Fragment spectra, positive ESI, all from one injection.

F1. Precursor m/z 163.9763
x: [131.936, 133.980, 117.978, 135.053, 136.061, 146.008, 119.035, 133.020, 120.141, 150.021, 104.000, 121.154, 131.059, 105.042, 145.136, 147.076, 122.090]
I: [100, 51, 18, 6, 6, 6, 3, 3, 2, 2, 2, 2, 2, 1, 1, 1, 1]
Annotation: Likely inorganic or metal-containing ion. This scan alone may not settle the call. RT 482 s.

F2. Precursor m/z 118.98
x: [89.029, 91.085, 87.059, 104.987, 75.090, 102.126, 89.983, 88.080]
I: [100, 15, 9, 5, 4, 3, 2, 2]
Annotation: Likely inorganic or metal-containing ion. This scan alone may not settle the call. RT 483 s.

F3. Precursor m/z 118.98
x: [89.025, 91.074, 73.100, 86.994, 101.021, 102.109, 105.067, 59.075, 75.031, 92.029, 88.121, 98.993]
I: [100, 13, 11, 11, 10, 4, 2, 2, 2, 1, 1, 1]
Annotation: Likely inorganic or metal-containing ion. This scan alone may not settle the call. RT 479 s.

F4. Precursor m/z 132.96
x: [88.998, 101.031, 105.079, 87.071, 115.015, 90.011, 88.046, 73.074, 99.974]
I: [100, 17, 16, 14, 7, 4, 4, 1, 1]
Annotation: Likely inorganic or metal-containing ion. This scan alone may not settle the call. RT 480 s.

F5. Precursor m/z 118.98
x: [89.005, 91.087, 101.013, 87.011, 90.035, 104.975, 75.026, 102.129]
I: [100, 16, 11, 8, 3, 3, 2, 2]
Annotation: Likely inorganic or metal-containing ion. This scan alone may not settle the call. RT 478 s.

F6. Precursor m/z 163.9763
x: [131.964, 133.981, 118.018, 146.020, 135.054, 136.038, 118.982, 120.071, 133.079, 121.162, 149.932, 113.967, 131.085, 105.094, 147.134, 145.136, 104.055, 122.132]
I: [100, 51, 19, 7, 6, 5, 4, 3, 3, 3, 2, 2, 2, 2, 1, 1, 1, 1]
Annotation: Likely inorganic or metal-containing ion. This scan alone may not settle the call. RT 481 s.

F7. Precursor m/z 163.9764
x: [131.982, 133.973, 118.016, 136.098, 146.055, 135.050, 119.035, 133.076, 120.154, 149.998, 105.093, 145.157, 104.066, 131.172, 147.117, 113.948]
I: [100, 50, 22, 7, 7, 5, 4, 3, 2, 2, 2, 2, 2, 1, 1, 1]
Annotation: Likely inorganic or metal-containing ion. This scan alone may not settle the call. RT 479 s.

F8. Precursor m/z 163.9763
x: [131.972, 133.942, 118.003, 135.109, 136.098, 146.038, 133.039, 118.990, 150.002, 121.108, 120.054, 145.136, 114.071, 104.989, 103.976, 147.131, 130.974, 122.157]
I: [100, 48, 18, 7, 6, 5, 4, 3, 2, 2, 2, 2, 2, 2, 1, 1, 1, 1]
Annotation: Likely inorganic or metal-containing ion. This scan alone may not settle the call. RT 484 s.

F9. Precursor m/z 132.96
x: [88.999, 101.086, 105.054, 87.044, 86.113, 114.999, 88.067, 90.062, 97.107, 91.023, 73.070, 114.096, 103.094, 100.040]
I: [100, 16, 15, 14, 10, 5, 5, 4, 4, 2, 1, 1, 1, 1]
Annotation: Likely inorganic or metal-containing ion. This scan alone may not settle the call. RT 481 s.

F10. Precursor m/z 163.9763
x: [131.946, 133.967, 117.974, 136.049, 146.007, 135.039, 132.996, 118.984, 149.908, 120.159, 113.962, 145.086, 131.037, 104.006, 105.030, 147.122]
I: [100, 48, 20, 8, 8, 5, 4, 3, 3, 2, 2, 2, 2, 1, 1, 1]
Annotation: Likely inorganic or metal-containing ion. This scan alone may not settle the call. RT 480 s.

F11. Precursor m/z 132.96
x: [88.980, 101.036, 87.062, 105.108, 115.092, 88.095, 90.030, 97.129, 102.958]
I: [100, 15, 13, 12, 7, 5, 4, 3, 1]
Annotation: Likely inorganic or metal-containing ion. This scan alone may not settle the call. RT 479 s.

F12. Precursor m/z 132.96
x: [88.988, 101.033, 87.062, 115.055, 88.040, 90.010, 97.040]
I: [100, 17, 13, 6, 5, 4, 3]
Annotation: Likely inorganic or metal-containing ion. This scan alone may not settle the call. RT 482 s.

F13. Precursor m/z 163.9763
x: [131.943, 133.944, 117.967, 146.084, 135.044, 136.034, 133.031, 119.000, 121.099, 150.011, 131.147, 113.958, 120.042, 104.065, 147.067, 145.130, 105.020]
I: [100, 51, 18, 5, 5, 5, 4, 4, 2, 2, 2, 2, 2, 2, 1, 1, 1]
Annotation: Likely inorganic or metal-containing ion. This scan alone may not settle the call. RT 485 s.

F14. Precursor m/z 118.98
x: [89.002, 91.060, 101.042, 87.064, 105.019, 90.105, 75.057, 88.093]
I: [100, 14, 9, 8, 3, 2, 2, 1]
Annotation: Likely inorganic or metal-containing ion. This scan alone may not settle the call. RT 481 s.

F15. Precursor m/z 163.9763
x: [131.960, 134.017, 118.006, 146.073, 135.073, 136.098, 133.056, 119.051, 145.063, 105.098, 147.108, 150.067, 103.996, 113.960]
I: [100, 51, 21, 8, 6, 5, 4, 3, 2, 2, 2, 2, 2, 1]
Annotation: Likely inorganic or metal-containing ion. This scan alone may not settle the call. RT 478 s.

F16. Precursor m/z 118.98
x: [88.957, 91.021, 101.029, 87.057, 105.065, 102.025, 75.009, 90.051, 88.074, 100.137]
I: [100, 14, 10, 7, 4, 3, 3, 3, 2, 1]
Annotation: Likely inorganic or metal-containing ion. This scan alone may not settle the call. RT 482 s.

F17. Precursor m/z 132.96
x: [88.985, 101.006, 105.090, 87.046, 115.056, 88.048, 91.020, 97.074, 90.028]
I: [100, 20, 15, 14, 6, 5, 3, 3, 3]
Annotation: Likely inorganic or metal-containing ion. This scan alone may not settle the call. RT 484 s.

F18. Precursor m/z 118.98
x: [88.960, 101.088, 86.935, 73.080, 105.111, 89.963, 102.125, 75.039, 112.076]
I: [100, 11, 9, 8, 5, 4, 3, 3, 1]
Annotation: Likely inorganic or metal-containing ion. This scan alone may not settle the call. RT 480 s.

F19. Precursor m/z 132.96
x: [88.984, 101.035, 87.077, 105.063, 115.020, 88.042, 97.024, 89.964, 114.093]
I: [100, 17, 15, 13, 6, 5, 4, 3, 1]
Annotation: Likely inorganic or metal-containing ion. This scan alone may not settle the call. RT 483 s.

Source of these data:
Species: Homo sapiens
MS platform: LTQ Orbitrap Velos (Thermo Scientific)
Study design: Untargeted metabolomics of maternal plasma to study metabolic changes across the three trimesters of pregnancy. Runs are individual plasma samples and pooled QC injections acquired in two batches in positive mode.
This injection: material: maternal plasma
Title: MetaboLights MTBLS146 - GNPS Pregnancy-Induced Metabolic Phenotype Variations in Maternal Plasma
Keywords: Homo sapiens
Accession: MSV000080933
